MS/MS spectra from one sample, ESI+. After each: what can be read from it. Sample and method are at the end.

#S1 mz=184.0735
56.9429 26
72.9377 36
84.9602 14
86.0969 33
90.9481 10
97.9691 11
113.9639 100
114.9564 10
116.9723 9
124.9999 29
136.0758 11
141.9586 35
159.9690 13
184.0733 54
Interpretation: Best ion formula, uncertain: C5H15NO4P+. This scan alone may not settle the call. Much of the strong signal is not assigned to this ion. Retention time: 45 s.

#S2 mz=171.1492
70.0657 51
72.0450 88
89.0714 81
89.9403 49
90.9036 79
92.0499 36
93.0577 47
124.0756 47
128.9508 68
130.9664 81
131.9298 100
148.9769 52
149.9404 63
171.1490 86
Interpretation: Best ion formula, uncertain: C9H19N2O+. This scan alone may not settle the call. Retention time: 45 s.

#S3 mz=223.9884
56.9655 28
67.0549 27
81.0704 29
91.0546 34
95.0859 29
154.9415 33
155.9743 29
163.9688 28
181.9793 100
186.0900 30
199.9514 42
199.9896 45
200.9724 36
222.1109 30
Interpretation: Likely inorganic or metal-containing ion. This scan alone may not settle the call. Retention time: 45 s.

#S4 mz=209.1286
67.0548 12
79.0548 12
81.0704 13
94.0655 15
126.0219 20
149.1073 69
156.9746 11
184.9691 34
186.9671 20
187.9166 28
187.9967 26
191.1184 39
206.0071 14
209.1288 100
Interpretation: Best ion formula, uncertain: C11H17N2O2+. This scan alone may not settle the call. Retention time: 44 s.
Fragment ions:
  209.1288 C11H17N2O2+ (precursor)
  191.1184 C11H15N2O+ (loss of H2O)
  149.1073 C9H13N2+ (loss of C2H4O2)
  94.0655 C6H8N+
  81.0704 C6H9+
  79.0548 C6H7+
  67.0548 C5H7+

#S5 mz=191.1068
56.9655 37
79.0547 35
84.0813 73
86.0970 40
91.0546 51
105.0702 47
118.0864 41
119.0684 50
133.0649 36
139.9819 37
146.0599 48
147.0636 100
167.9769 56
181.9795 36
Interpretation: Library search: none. Formula: undetermined. Low-mass fragments fit 105.0702 C8H9+, 91.0546 C7H7+, 86.0970 C5H12N+, 84.0813 C5H10N+, 79.0547 C6H7+. Retention time: 45 s.

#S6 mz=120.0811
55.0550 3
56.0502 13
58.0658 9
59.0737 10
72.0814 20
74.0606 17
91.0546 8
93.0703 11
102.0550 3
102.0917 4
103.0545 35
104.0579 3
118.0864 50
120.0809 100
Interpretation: The ion is C8H10N+. Possibly formed in the source. Retention time: 44 s.

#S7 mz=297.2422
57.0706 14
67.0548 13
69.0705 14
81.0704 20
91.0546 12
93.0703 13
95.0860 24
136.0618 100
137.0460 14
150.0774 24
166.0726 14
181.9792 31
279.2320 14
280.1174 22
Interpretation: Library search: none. Formula: undetermined. Losses from the precursor: H2O to 279.2320. Low-mass fragments fit 95.0860 C7H11+, 93.0703 C7H9+, 91.0546 C7H7+, 81.0704 C6H9+, 69.0705 C5H9+, 67.0548 C5H7+, 57.0706 C4H9+. Retention time: 47 s.

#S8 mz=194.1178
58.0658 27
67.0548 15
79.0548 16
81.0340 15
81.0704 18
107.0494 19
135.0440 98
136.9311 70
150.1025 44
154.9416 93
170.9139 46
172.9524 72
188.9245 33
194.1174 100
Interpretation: C11H16NO2+; most likely C11H15NO2 as [M+H]+. No structure assigned. Retention time: 47 s.

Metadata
Organism or sample type: Mus musculus
Mass spectrometer: Q Exactive
Study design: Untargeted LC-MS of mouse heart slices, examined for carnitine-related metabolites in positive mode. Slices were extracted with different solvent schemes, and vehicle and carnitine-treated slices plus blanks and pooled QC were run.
This injection: latitude and longitude as deposited: 35.19 N, 97.44 W; material: heart slices; method: C8 column, positive mode, Q Exactive; extract: aqueous only, no organic extraction
Study: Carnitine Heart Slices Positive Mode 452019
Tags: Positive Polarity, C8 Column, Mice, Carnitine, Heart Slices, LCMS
